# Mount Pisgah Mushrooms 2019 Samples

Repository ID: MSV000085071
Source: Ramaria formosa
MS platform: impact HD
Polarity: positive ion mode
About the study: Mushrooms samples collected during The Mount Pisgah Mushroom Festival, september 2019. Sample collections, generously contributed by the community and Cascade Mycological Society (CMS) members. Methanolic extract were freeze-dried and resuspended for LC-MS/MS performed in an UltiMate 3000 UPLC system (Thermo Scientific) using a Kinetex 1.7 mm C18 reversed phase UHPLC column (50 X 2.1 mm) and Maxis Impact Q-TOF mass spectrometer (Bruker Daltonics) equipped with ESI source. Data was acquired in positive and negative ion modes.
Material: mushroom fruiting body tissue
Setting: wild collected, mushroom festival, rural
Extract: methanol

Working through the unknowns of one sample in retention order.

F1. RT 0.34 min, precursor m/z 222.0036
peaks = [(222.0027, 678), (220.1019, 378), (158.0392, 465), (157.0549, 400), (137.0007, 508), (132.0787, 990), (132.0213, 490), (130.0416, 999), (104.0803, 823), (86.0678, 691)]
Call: No confident formula. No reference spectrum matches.

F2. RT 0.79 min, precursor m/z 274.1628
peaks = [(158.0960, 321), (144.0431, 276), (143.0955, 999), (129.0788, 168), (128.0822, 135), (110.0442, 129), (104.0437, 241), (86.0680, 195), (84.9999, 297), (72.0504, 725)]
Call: Small ions: 158.0960 C11H12N+. No confident formula. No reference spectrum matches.

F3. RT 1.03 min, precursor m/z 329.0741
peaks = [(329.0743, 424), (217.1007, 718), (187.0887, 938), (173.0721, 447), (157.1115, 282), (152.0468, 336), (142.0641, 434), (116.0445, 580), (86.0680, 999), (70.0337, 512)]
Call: No confident formula. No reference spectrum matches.
